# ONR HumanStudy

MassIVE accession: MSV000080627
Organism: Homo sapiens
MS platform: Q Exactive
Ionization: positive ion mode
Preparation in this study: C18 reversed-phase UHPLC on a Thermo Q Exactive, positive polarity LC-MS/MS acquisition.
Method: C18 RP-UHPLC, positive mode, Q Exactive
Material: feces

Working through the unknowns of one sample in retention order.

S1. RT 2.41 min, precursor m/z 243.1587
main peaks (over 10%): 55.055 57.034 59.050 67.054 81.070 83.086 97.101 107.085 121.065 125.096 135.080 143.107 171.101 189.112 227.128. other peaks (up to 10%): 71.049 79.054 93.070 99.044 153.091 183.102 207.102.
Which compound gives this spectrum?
Likely formula C13H22O4 ([M+H]+, ion C13H23O4+).
Fragment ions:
  55.055 C4H7+
  57.034 C3H5O+
  59.050 C3H7O+
  67.054 C5H7+
  71.049 C4H7O+
  79.054 C6H7+
  81.070 C6H9+
  83.086 C6H11+
  93.070 C7H9+
  97.101 C7H13+
  99.044 C5H7O2+
  107.085 C8H11+
  121.065 C8H9O+
  143.107 C8H15O2+
  153.091 C9H13O2+ (C4H10O2 lost)
  171.101 C9H15O3+ (C4H8O lost)
  183.102 C10H15O3+ (C3H8O lost)
  189.112 C9H17O4+ (C4H6 lost)
  227.128 C12H19O4+ (CH4 lost)

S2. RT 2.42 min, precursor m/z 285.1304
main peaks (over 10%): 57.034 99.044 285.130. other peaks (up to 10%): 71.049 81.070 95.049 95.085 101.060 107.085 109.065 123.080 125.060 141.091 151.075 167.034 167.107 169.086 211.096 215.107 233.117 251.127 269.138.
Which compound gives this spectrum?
Tentative composition C14H21O6+. Another ion of the same compound would help confirm this.
Fragment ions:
  57.034 C3H5O+
  71.049 C4H7O+
  81.070 C6H9+
  95.049 C6H7O+
  95.085 C7H11+
  99.044 C5H7O2+
  101.060 C5H9O2+
  107.085 C8H11+
  109.065 C7H9O+
  125.060 C7H9O2+
  141.091 C8H13O2+
  151.075 C9H11O2+
  167.034 C8H7O4+
  167.107 C10H15O2+
  169.086 C9H13O3+
  211.096 C11H15O4+ (C3H6O2 lost)
  285.130 C14H21O6+ (precursor)

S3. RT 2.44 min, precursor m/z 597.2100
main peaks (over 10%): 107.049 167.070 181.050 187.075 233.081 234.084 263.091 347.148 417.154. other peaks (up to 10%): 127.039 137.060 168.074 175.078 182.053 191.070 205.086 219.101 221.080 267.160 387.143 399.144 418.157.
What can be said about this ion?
Tentatively COc1cc(C(=O)C2COC(c3cc(OC)c(OC4OC(CO)C(O)C(O)C4O)c(OC)c3)C2CO)cc(OC)c1O or a related isomer (C28H36O14, [M+H]+). Class: Lignan glycosides.
Fragment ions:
  107.049 C7H7O+
  127.039 C6H7O3+
  137.060 C8H9O2+
  167.070 C9H11O3+
  181.050 C9H9O4+
  187.075 C12H11O2+
  191.070 C11H11O3+
  205.086 C12H13O3+
  219.101 C13H15O3+
  221.080 C12H13O4+
  233.081 C13H13O4+
  263.091 C14H15O5+
  267.160 C15H23O4+
  347.148 C19H23O6+
  387.143 C21H23O7+
  399.144 C22H23O7+
  417.154 C22H25O8+

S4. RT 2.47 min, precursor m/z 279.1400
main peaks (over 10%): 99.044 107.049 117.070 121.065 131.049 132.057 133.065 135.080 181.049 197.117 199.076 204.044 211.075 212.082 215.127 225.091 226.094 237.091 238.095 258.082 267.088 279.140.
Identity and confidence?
Tentative composition C19H19O2+. This scan alone may not settle the call.
Fragment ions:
  99.044 C5H7O2+
  107.049 C7H7O+
  117.070 C9H9+
  121.065 C8H9O+
  131.049 C9H7O+
  133.065 C9H9O+
  199.076 C13H11O2+ (C6H8 lost)
  211.075 C14H11O2+ (C5H8 lost)
  225.091 C15H13O2+ (C4H6 lost)
  237.091 C16H13O2+ (C3H6 lost)
  279.140 C19H19O2+ (precursor)

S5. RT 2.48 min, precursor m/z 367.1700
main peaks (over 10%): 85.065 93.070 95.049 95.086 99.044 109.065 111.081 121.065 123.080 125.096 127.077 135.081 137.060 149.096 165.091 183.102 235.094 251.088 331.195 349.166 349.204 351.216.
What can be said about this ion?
Neutral losses: HCl to 331.195. Fragments with one fitting formula: 127.077 C7H11O2+.

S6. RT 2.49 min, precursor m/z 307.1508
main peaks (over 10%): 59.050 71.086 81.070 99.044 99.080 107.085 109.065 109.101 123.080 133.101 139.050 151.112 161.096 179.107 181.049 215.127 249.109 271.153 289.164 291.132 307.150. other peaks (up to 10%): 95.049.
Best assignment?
Likely formula C15H24O5 ([M+Na]+, ion C15H24NaO5+).
Fragment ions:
  59.050 C3H7O+
  71.086 C5H11+
  81.070 C6H9+
  95.049 C6H7O+
  99.044 C5H7O2+
  99.080 C6H11O+
  107.085 C8H11+
  109.065 C7H9O+
  109.101 C8H13+
  133.101 C10H13+
  151.112 C10H15O+
  161.096 C11H13O+
  179.107 C11H15O2+
  181.049 C9H9O4+
  249.109 C12H18NaO4+ (C3H6O lost)
  307.150 C15H24NaO5+ (precursor)

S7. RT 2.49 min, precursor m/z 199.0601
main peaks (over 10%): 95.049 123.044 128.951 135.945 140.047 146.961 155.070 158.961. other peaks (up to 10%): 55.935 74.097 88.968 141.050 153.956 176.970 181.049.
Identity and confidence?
Tentatively Syringic acid, COc1cc(C(=O)O)cc(OC)c1O or a related isomer (C9H10O5, [M+H]+). Class: Benzene and substituted derivatives.
Fragment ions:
  95.049 C6H7O+
  123.044 C7H7O2+ (C2H4O3 lost)
  155.070 C8H11O3+ (CO2 lost)
  181.049 C9H9O4+ (H2O lost)
Ranked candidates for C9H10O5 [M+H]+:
  Syringic acid, COc1cc(C(=O)O)cc(OC)c1O: 42%
  3-Hydroxy-4,5-dimethoxybenzoic acid, COc1cc(C(=O)O)cc(O)c1OC: 18%
  something else: 40%

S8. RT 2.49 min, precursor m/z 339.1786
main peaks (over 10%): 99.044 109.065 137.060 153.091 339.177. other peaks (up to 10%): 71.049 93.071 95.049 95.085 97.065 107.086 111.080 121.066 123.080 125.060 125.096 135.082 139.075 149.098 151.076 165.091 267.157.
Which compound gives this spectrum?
Tentative composition C18H27O6+. This spectrum alone may not be enough to confirm it.
Fragment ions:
  71.049 C4H7O+
  93.071 C7H9+
  95.049 C6H7O+
  95.085 C7H11+
  97.065 C6H9O+
  99.044 C5H7O2+
  107.086 C8H11+
  109.065 C7H9O+
  111.080 C7H11O+
  121.066 C8H9O+
  125.060 C7H9O2+
  137.060 C8H9O2+
  139.075 C8H11O2+
  151.076 C9H11O2+
  153.091 C9H13O2+
  165.091 C10H13O2+
  267.157 C15H23O4+ (C3H4O2 lost)
  339.177 C18H27O6+ (precursor)
Ranked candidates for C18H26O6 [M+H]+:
  bis(3-hydroxy-2,2-dimethylpropyl) benzene-1,4-dicarboxylate, CC(C)(CO)COC(=O)c1ccc(C(=O)OCC(C)(C)CO)cc1: 10%
  bis(5-hydroxypentyl) benzene-1,4-dicarboxylate, O=C(OCCCCCO)c1ccc(C(=O)OCCCCCO)cc1: 6%
  something else: 84%

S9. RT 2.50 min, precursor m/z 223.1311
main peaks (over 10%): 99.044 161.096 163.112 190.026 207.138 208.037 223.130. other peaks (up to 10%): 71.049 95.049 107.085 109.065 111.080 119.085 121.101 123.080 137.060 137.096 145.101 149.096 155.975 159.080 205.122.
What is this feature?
Likely inorganic or metal-containing ion. This scan alone may not settle the call.

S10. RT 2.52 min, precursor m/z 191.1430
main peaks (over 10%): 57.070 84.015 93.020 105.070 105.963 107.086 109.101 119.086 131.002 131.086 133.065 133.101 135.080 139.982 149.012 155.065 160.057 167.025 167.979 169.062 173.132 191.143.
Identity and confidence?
Composition C13H19O+; not identified further. Some main peaks are unassigned, so the spectrum may be mixed.

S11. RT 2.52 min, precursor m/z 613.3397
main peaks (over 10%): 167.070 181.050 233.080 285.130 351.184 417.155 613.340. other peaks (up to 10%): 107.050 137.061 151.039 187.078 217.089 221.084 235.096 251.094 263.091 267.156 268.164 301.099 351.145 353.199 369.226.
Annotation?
[M+Na]+ of C26H54O14, probably HO-PEG13-OH, OCCOCCOCCOCCOCCOCCOCCOCCOCCOCCOCCOCCOCCO. Another ion of the same compound would help confirm this.
Fragment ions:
  107.050 C7H7O+
  137.061 C8H9O2+
  151.039 C8H7O3+
  167.070 C9H11O3+
  181.050 C9H9O4+
  613.340 C26H54NaO14+ (precursor)

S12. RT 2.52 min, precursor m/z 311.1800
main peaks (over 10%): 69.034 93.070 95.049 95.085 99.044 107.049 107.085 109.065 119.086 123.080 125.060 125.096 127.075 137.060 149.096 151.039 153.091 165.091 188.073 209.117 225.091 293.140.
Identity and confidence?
Fragments with one fitting formula: 119.086 C9H11+.

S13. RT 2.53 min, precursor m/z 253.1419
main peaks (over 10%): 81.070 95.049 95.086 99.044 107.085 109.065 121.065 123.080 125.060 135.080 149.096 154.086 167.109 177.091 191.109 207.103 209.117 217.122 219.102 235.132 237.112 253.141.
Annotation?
Tentative composition C14H21O4+. This scan alone may not settle the call.
Fragment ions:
  81.070 C6H9+
  95.049 C6H7O+
  95.086 C7H11+
  99.044 C5H7O2+
  107.085 C8H11+
  109.065 C7H9O+
  121.065 C8H9O+
  125.060 C7H9O2+
  149.096 C10H13O+
  177.091 C11H13O2+ (C3H8O2 lost)
  207.103 C12H15O3+ (C2H6O lost)
  209.117 C12H17O3+ (C2H4O lost)
  217.122 C14H17O2+ (2 H2O lost)
  219.102 C13H15O3+ (CH6O lost)
  235.132 C14H19O3+ (H2O lost)
  237.112 C13H17O4+ (CH4 lost)
  253.141 C14H21O4+ (precursor)

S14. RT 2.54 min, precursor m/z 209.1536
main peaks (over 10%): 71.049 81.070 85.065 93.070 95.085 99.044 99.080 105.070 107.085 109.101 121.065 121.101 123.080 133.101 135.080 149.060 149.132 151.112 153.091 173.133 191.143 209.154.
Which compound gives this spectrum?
Likely formula C13H20O2 ([M+H]+, ion C13H21O2+).
Fragment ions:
  71.049 C4H7O+
  81.070 C6H9+
  85.065 C5H9O+
  93.070 C7H9+
  95.085 C7H11+
  99.044 C5H7O2+
  99.080 C6H11O+
  105.070 C8H9+
  107.085 C8H11+
  109.101 C8H13+
  121.065 C8H9O+ (C5H12O lost)
  133.101 C10H13+ (C3H8O2 lost)
  149.132 C11H17+ (C2H4O2 lost)
  151.112 C10H15O+ (C3H6O lost)
  153.091 C9H13O2+ (C4H8 lost)
  173.133 C13H17+ (2 H2O lost)
  191.143 C13H19O+ (H2O lost)
  209.154 C13H21O2+ (precursor)
Ranked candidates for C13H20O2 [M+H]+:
  CC(=O)C=CC12OC1(C)CCCC2(C)C: 22%
  3,5,5-trimethyl-4-(3-oxobutyl)cyclohex-2-en-1-one, CC(=O)CCC1C(C)=CC(=O)CC1(C)C: 9%
  something else: 69%

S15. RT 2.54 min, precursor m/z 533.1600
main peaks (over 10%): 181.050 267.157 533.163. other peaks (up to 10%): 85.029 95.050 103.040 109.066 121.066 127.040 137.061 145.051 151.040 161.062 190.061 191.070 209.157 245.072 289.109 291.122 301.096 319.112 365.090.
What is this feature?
Likely formula C24H30O12 ([M+Na]+, ion C24H30NaO12+). This scan alone may not settle the call.
Fragment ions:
  85.029 C4H5O2+
  95.050 C6H7O+
  103.040 C4H7O3+
  109.066 C7H9O+
  121.066 C8H9O+
  127.040 C6H7O3+
  137.061 C8H9O2+
  145.051 C6H9O4+
  151.040 C8H7O3+
  181.050 C9H9O4+
  289.109 C16H17O5+
  365.090 C17H17O9+
  533.163 C24H30NaO12+ (precursor)
